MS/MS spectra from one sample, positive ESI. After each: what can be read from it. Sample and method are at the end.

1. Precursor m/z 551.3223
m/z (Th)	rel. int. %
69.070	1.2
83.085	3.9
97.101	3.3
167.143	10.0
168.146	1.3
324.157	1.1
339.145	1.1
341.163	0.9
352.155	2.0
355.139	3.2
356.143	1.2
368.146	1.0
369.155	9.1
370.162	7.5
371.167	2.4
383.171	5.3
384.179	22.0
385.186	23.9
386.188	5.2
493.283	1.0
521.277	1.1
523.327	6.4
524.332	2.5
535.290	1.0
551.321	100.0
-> Tentative formulas, best first: C31H43N4O5+ (84% of fragment height). Precursor loses CO to 523.327. Low-mass fragments fit 167.143 C11H19O+, 97.101 C7H13+, 83.085 C6H11+. Observed at 10.5 min.

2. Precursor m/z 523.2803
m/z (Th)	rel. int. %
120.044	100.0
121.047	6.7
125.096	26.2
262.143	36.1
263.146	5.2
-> Best ion formula, uncertain: C30H39N2O6+. Likely class: Benzene and substituted derivatives. (p = 0.80). Observed at 10.6 min.
Peak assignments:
  120.044 C7H6NO+
  125.096 C8H13O+
  262.143 C15H20NO3+

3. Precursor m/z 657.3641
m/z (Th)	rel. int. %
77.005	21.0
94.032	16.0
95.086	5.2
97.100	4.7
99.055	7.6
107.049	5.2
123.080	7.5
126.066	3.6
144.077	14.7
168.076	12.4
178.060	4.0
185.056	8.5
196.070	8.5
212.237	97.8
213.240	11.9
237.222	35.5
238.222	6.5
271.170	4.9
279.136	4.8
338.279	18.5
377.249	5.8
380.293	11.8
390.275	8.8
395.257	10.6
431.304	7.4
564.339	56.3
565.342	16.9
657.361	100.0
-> Low-mass fragments fit 168.076 C7H10N3O2+, 144.077 C5H10N3O2+, 123.080 C8H11O+, 107.049 C7H7O+, 99.055 C4H7N2O+, 95.086 C7H11+. Observed at 10.2 min.

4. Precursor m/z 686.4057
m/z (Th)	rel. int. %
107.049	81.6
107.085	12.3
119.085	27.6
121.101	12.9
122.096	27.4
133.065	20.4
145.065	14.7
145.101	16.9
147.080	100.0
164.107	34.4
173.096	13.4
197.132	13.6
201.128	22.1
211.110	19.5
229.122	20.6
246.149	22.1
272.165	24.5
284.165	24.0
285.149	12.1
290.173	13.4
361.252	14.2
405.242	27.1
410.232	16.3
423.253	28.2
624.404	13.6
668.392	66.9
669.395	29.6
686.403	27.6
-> Tentative formulas, best first: C42H56NO7+ (86% of fragment height). Low-mass fragments fit 164.107 C10H14NO+, 147.080 C10H11O+, 145.101 C11H13+, 121.101 C9H13+, 119.085 C9H11+, 107.049 C7H7O+. Observed at 10.3 min.

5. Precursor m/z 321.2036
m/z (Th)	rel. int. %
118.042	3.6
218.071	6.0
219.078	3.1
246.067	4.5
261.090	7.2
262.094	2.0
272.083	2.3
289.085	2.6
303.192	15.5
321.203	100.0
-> Best ion formula, uncertain: C17H30NaO4+. A better scan would help confirm this. Observed at 10.5 min.

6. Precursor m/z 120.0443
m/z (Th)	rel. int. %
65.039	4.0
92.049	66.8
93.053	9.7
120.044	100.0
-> Likely 2-Aminobenzoic acid, Nc1ccccc1C(=O)O or a close isomer (C7H7NO2, [M+H-H2O]+). (p = 0.73). Observed at 10.6 min.
Peak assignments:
  65.039 C5H5+ (loss of C2HNO)
  92.049 C6H6N+ (loss of CO)
  120.044 C7H6NO+ precursor
Chance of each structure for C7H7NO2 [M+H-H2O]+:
  2-Aminobenzoic acid, Nc1ccccc1C(=O)O (0.46)
  not listed (0.54)

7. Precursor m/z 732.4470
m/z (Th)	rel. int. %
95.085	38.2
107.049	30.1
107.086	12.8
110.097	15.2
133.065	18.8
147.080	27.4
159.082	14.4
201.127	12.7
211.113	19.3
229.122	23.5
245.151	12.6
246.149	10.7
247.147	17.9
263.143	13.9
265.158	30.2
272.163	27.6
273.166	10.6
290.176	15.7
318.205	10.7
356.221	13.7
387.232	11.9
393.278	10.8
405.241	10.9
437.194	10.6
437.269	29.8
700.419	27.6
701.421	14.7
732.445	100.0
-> Low-mass fragments fit 147.080 C10H11O+, 110.097 C7H12N+, 107.086 C8H11+, 107.049 C7H7O+, 95.085 C7H11+. Observed at 10.6 min.

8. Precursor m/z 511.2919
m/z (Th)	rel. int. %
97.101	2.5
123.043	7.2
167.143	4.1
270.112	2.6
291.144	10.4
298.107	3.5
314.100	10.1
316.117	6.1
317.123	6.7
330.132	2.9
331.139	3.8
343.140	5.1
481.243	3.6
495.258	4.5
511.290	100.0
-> Low-mass fragments fit 167.143 C11H19O+, 123.043 C7H7O2+, 97.101 C7H13+. Observed at 10.4 min.

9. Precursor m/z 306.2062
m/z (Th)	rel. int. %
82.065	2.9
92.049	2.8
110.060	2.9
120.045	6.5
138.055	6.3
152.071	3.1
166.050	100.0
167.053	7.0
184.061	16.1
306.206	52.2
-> Best ion formula, uncertain: C18H28NO3+. (p = 0.76). Observed at 10.4 min.
Peak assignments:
  120.045 C7H6NO+
  138.055 C7H8NO2+
  166.050 C8H8NO3+
  306.206 C18H28NO3+ precursor

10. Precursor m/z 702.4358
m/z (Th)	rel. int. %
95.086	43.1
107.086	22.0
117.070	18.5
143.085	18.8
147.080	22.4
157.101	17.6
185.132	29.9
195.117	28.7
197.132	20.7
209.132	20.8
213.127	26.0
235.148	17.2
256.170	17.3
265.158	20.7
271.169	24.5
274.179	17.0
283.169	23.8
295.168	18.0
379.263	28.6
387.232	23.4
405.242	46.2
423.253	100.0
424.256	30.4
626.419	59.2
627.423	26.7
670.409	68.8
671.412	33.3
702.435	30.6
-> Tentative formulas, best first: C43H60NO7+ (90% of fragment height). If right, neutral C43H59NO7, [M+H]+. Under C43H60NO7+: assigned ions: 670.409 C42H56NO6+, 626.419 C41H56NO4+, 423.253 C27H35O4+, 405.242 C27H33O3+, 387.232 C27H31O2+, 379.263 C26H35O2+, 295.168 C20H23O2+, 283.169 C19H23O2+, 274.179 C17H24NO2+, 271.169 C18H23O2+, 265.158 C19H21O+, 256.170 C17H22NO+, 235.148 C18H19+, 213.127 C15H17O+, 209.132 C16H17+, 197.132 C15H17+, 195.117 C15H15+, 185.132 C14H17+, 157.101 C12H13+, 147.080 C10H11O+, 143.085 C11H11+, 117.070 C9H9+, 107.086 C8H11+, 95.086 C7H11+. Precursor loses CH4O to 670.409. Observed at 10.4 min.

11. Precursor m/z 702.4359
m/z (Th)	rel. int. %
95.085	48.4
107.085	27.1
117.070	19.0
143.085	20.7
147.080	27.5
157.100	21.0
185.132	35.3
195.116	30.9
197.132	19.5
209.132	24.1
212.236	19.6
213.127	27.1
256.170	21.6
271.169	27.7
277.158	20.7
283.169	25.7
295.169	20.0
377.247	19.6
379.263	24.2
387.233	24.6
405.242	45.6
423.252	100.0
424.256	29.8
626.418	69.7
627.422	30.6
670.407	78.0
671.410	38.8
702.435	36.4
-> Tentative formulas, best first: C43H60NO7+ (82% of fragment height). Low-mass fragments fit 143.085 C11H11+, 117.070 C9H9+, 107.085 C8H11+, 95.085 C7H11+. Observed at 10.4 min.

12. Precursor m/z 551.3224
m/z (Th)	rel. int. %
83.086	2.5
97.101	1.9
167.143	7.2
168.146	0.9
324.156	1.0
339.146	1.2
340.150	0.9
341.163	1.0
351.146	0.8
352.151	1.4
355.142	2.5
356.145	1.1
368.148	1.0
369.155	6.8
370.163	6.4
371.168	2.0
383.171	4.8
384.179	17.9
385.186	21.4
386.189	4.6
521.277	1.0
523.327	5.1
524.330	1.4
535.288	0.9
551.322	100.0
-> Precursor loses CO to 523.327. Low-mass fragments fit 167.143 C11H19O+, 97.101 C7H13+, 83.086 C6H11+. Observed at 10.6 min.

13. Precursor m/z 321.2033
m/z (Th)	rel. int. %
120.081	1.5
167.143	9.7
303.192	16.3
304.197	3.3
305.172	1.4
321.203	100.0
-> Best ion formula, uncertain: C17H30NaO4+. A better scan would help confirm this. (p = 0.75). Observed at 10.6 min.
Peak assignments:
  167.143 C11H19O+
  303.192 C17H28NaO3+ (loss of H2O)
  305.172 C16H26NaO4+ (loss of CH4)
  321.203 C17H30NaO4+ precursor

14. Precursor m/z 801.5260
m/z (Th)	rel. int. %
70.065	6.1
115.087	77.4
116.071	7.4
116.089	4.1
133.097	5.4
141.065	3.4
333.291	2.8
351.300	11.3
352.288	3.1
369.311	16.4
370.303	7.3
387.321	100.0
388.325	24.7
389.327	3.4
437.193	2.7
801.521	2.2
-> Low-mass fragments fit 133.097 C5H13N2O2+, 116.071 C5H10NO2+, 115.087 C5H11N2O+, 70.065 C4H8N+. Observed at 10.2 min.

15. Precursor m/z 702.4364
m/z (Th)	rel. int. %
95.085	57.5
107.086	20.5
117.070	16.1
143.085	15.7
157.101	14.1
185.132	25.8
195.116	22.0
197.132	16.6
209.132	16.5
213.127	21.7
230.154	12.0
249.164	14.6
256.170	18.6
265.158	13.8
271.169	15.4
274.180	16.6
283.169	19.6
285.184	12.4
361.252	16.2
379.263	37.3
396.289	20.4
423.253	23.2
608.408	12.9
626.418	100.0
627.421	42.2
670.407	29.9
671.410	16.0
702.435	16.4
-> Low-mass fragments fit 157.101 C12H13+, 143.085 C11H11+, 117.070 C9H9+, 107.086 C8H11+, 95.085 C7H11+. Observed at 10.6 min.

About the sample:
Organism or sample type: Burkholderia
MS platform: impact
Sample: medium: LB; strain: Burkholderia multivorans CF-1; extract: solid-phase extraction; time: 48 h
Title: Burkholderia trimethoprim LB
Keywords: Burkholderia, Trimethoprim
